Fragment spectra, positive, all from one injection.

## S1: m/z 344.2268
strong (>30%): 163.075 [C10H11O2+] 105.034 [C7H5O+] 89.060 [C4H9O2+ from *CCOCCO]
medium (5-30%): 327.202 [C14H31O8+ loss of NH3] 215.059 177.112 [C8H17O4+ from *CCOCCOCCOCCO] 164.079 157.084 133.086 [C6H13O3+ from *CCOCCOCCO]
weak (<5%): 327.110 317.022 199.145 187.028 181.049 140.068 106.037 95.049 90.063
-> Likely heptaethylene glycol, OCCOCCOCCOCCOCCOCCOCCO (C14H30O8, [M+NH4]+). Class: Organooxygen compounds. Confidence 0.88. Eluted at 0.8 min.
Possible structures for C14H30O8 [M+NH4]+ (probability): heptaethylene glycol, OCCOCCOCCOCCOCCOCCOCCO: 0.88 | not listed: 0.12

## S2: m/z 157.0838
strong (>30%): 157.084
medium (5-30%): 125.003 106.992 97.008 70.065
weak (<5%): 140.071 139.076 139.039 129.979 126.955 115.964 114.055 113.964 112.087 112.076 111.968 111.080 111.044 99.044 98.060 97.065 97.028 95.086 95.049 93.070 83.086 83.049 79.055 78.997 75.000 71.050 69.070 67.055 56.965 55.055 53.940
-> Small ions: 114.055 C5H8NO2+. Formula: undetermined. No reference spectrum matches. Eluted at 0.7 min.

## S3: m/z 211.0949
strong (>30%): 149.060 [C9H9O2+ loss of C2H6O2] 105.034 [C7H5O+]
medium (5-30%): 211.094 187.028 166.098 150.063 106.037 87.044 [C4H7O2+]
weak (<5%): 205.039 195.122 192.102 175.096 167.070 123.044 114.066 99.081 99.044 95.049 89.060
-> [M+H]+ of C11H14O4; a weak lead is 2-(2-Hydroxyethoxy)ethyl benzoate, O=C(OCCOCCO)c1ccccc1 or something close to it. Class: Benzene and substituted derivatives. Confidence 0.52. Eluted at 0.7 min.
Possible structures for C11H14O4 [M+H]+ (probability): 2-(2-Hydroxyethoxy)ethyl benzoate, O=C(OCCOCCO)c1ccccc1: 0.43 | not listed: 0.57

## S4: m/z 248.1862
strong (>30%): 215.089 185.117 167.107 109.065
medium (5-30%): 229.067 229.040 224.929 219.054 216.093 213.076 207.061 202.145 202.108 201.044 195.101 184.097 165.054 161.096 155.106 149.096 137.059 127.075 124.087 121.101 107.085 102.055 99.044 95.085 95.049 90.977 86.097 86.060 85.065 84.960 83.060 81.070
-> C12H26NO4+; most likely C12H22O4 as [M+NH4]+. No structure assigned. Eluted at 0.7 min.

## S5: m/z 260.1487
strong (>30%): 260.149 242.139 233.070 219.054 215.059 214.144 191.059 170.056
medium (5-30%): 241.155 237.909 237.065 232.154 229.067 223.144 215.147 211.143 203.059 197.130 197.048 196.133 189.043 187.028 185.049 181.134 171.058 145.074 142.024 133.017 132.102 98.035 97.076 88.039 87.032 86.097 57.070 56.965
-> C12H22NO5+; most likely C12H21NO5 as [M+H]+. No structure assigned. Some main peaks are unassigned, so the spectrum may be mixed. Eluted at 0.7 min.

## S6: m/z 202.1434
strong (>30%): 156.138 [C9H18NO+ loss of CH2O2]
medium (5-30%): 202.144 [C10H20NO3+ (precursor)] 185.081 167.070 157.142 155.070 149.060 143.070 [C7H11O3+ loss of C3H9N] 141.055 139.075 [C8H11O2+ loss of C2H9NO] 137.060 125.060 [C7H9O2+ loss of C3H11NO] 121.065 [C8H9O+ loss of C2H11NO2] 100.076 [C5H10NO+] 99.044 [C5H7O2+] 95.049 [C6H7O+] 88.076 [C4H10NO+] 86.060 [C4H8NO+]
weak (<5%): 183.065 156.102 132.102 123.081 [C8H11O+ loss of C2H9NO2] 114.055 113.060 109.065 107.049 101.023 97.065 [C6H9O+] 95.085 [C7H11+] 93.070 86.097 [C5H12N+] 85.029 [C4H5O2+] 84.960 81.070 71.049 69.070
-> C10H20NO3+; most likely C10H19NO3 as [M+H]+. No structure assigned. Class: Carboxylic acids and derivatives. Confidence 0.84. Eluted at 0.7 min.

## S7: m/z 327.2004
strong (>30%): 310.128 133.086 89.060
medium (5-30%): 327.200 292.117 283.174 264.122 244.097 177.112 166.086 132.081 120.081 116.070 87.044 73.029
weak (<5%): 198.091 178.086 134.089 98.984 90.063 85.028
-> Small ions: 132.081 C9H10N+, 120.081 C8H10N+, 116.070 C5H10NO2+, 89.060 C4H9O2+, 87.044 C4H7O2+, 73.029 C3H5O2+. Formula: undetermined. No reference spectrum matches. Eluted at 0.8 min.

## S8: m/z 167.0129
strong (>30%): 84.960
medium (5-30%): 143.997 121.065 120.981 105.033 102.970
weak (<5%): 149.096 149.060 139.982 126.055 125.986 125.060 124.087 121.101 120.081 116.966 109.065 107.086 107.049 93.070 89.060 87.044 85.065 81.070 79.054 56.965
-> Likely inorganic or metal-containing ion. Confidence 0.80. Eluted at 0.7 min.

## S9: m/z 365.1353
strong (>30%): 365.136 [C20H22NaO5+ (precursor)] 167.070 [C9H11O3+]
medium (5-30%): 347.119 219.057 168.074 140.068 138.055
weak (<5%): 213.846 199.975 71.086 [C5H11+] 56.942
-> Ion formula probably C20H22NaO5+. A better scan would help confirm this. Confidence 0.77. Eluted at 0.7 min.

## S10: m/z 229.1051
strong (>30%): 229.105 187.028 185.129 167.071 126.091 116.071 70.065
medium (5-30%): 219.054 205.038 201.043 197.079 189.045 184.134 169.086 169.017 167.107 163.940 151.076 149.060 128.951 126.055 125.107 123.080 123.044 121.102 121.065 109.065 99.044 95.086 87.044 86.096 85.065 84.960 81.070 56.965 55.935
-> Losses from the precursor: CH4O to 197.079. Small ions: 125.107 C7H13N2+, 87.044 C4H7O2+, 86.096 C5H12N+, 70.065 C4H8N+. Formula: undetermined. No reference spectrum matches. Eluted at 0.8 min.

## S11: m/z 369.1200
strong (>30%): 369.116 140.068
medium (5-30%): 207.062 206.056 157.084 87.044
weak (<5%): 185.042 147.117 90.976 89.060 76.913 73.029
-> Small ions: 147.117 C11H15+, 89.060 C4H9O2+, 87.044 C4H7O2+, 73.029 C3H5O2+. Formula: undetermined. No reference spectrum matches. Eluted at 0.7 min.

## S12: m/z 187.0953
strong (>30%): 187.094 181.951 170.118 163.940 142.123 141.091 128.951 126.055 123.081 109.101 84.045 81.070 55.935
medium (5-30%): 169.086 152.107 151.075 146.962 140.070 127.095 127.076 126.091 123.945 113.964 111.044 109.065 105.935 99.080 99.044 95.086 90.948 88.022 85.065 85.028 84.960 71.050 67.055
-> Losses from the precursor: 2 H2O to 151.075, CH2O2 to 141.091. Small ions: 109.101 C8H13+, 95.086 C7H11+, 85.028 C4H5O2+, 81.070 C6H9+, 67.055 C5H7+. Formula: undetermined. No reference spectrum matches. Eluted at 0.8 min.

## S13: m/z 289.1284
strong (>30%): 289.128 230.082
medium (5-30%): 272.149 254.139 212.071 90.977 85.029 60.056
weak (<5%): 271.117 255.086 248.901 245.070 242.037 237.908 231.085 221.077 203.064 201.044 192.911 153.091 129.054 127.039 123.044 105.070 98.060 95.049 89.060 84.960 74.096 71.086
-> Losses from the precursor: H2O to 271.117. Small ions: 105.070 C8H9+, 89.060 C4H9O2+, 85.029 C4H5O2+, 74.096 C4H12N+, 71.086 C5H11+. Formula: undetermined. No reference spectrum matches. Eluted at 0.7 min.

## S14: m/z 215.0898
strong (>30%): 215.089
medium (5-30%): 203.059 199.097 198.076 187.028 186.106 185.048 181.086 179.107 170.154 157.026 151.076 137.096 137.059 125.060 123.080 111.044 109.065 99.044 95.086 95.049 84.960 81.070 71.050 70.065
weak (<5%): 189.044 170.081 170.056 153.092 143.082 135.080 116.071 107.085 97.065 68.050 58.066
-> Small ions: 107.085 C8H11+, 95.086 C7H11+, 81.070 C6H9+, 71.050 C4H7O+, 70.065 C4H8N+, 68.050 C4H6N+, 58.066 C3H8N+. Formula: undetermined. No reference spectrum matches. Eluted at 0.7 min.

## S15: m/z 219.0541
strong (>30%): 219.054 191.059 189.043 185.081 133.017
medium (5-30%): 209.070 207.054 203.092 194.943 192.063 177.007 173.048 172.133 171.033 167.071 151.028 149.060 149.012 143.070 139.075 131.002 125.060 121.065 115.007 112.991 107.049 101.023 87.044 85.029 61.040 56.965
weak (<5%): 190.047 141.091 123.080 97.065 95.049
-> Reads as calcium adduct ion (CaC7H15O5+). A better scan would help confirm this. Confidence 0.95. Eluted at 0.7 min.

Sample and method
Source: Homo sapiens
MS platform: Q Exactive
Study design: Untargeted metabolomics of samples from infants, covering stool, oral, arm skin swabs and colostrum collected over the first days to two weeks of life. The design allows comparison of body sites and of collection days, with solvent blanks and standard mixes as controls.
Sample: extract: ethanol-water (9:1); time: day 5; method: C18 reverse phase, positive ESI, Q Exactive; material: feces
